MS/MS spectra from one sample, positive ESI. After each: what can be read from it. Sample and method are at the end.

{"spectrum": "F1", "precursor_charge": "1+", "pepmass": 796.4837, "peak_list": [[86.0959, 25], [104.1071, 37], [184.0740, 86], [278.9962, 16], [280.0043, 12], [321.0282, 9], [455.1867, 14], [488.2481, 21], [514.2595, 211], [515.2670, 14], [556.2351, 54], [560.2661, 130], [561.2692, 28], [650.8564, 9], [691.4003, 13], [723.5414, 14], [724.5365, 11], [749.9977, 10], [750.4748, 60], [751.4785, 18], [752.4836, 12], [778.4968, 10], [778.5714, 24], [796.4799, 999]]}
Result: Mass differences fit CH2O2 to 750.4748. Low-mass fragments fit 104.1071 C5H14NO+, 86.0959 C5H12N+. Often a marker: 104.1071 (choline); isomers are possible. Formula: undetermined. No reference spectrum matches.

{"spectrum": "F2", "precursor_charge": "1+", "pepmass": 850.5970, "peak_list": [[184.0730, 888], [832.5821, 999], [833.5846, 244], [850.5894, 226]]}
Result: Likely the lipid PC 40:6;O (C48H84NO9P, [M+H]+).
Peaks:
  184.0730 C5H15NO4P+
  832.5821 C48H83NO8P+ (loss of H2O)
  850.5894 precursor

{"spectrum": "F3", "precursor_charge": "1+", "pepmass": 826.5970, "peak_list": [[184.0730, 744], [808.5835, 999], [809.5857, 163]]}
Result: C46H85NO9P+; most likely C46H84NO9P as [M+H]+. No structure assigned. Class: Glycerophospholipids.
Peaks:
  184.0730 C5H15NO4P+
  808.5835 C46H83NO8P+ (loss of H2O)

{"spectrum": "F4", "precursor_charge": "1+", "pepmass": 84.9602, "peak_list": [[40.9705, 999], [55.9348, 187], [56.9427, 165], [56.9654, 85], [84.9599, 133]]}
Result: Likely inorganic or metal-containing ion.

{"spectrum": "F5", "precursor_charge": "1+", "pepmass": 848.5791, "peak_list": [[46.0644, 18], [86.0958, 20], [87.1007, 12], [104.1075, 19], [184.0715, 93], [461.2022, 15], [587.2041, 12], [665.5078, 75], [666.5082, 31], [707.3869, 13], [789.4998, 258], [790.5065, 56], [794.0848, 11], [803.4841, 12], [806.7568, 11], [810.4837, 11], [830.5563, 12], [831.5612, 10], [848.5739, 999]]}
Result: The ion is C46H84NNaO9P+.

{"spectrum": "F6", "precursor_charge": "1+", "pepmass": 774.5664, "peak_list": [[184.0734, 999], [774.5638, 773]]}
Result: C42H81NO9P+; most likely C42H80NO9P as [M+H]+. No structure assigned. Class: Glycerophospholipids.
Peaks:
  184.0734 C5H15NO4P+
  774.5638 precursor

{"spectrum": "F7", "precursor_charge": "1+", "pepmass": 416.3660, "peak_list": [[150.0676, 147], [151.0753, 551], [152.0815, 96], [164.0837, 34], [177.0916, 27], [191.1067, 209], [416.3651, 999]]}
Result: Low-mass fragments fit 151.0753 C9H11O2+. Tentative formulas, best first: C24H51NO2P+ (67% of fragment height). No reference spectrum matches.

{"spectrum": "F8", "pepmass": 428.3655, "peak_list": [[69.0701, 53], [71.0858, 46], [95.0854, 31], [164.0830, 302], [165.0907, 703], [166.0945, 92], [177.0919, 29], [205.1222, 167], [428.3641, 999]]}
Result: Low-mass fragments fit 71.0858 C5H11+, 69.0701 C5H9+. Formula: undetermined. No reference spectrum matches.

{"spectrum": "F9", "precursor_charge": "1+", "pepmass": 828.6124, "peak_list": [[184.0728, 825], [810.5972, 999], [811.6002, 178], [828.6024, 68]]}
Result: Best ion formula, uncertain: C46H87NO9P+.

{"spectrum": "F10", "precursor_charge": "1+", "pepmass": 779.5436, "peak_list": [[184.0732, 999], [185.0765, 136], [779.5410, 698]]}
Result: Likely the lipid PC 36:6 (C44H76NO8P, [M+H]+). The selected precursor is its M+1 isotope peak.

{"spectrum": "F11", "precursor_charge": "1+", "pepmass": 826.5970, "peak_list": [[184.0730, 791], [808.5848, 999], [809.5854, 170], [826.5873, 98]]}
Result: C46H85NO9P+; most likely C46H84NO9P as [M+H]+. No structure assigned. Class: Glycerophospholipids.
Peaks:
  184.0730 C5H15NO4P+
  808.5848 C46H83NO8P+ (loss of H2O)
  826.5873 precursor

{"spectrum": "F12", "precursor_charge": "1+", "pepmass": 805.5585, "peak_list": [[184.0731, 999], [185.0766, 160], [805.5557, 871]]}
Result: Lipid PC 38:7 (C46H78NO8P, [M+H]+); chains and positions are not fixed. The selected precursor is its M+1 isotope peak.

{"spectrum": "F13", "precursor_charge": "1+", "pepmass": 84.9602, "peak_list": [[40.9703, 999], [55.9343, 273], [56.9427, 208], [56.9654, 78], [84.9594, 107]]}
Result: Likely inorganic or metal-containing ion.

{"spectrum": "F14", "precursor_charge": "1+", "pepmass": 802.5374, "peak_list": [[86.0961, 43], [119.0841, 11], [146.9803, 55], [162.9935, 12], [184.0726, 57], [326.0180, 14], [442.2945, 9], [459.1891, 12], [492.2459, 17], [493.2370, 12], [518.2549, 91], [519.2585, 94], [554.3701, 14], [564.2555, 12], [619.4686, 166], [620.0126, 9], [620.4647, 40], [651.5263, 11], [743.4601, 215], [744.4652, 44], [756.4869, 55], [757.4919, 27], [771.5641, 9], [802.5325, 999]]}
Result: C44H78NNaO8P+; most likely C44H78NO8P as [M+Na]+. No structure assigned. Class: Glycerophospholipids.
Peaks:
  86.0961 C5H12N+
  442.2945 C27H40NO4+
  459.1891 C23H33NaO6P+
  743.4601 C41H69NaO8P+ (loss of C3H9N)
  802.5325 precursor

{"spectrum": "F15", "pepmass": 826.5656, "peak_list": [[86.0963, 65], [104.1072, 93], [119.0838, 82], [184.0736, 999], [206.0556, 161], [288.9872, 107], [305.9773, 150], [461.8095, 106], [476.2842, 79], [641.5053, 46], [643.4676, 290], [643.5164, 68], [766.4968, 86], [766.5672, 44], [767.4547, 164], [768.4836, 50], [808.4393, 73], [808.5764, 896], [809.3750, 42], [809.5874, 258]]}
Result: Low-mass fragments fit 104.1072 C5H14NO+, 86.0963 C5H12N+. Formula: undetermined. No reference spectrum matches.

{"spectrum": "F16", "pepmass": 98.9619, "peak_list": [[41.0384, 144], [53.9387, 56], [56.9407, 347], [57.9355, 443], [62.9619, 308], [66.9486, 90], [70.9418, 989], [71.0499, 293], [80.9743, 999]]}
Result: Likely inorganic or metal-containing ion.

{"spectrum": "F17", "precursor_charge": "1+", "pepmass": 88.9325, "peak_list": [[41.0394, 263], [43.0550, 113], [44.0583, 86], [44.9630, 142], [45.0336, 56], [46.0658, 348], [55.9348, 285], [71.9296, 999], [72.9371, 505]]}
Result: Probably not a sample metabolite as such: iron adduct ion, FeHO2+.

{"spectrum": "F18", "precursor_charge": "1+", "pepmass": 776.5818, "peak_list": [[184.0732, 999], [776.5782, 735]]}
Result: Likely the lipid PC 34:1;O (C42H82NO9P, [M+H]+).
Peaks:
  184.0732 C5H15NO4P+
  776.5782 precursor

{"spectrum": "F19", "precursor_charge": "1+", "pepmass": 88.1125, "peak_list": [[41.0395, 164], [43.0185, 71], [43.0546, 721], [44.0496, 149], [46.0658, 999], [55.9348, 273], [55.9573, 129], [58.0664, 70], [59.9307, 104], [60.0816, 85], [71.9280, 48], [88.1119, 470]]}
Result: Best ion formula, uncertain: C5H14N+. This spectrum alone may not be enough to confirm it.
Possible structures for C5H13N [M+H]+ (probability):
  N-ethylpropan-1-amine, CCCNCC: 9%
  N,N-dimethylpropan-1-amine, CCCN(C)C: 4%
  none of these: 87%
Peaks:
  41.0395 C3H5+ (loss of C2H9N)
  43.0546 C3H7+ (loss of C2H7N)
  44.0496 C2H6N+ (loss of C3H8)
  46.0658 C2H8N+ (loss of C3H6)
  60.0816 C3H10N+ (loss of C2H4)
  88.1119 precursor

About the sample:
Species: Homo sapiens
Acquired on: 6545 Q-TOF LC/MS
Dose: 05 uL injection
Study: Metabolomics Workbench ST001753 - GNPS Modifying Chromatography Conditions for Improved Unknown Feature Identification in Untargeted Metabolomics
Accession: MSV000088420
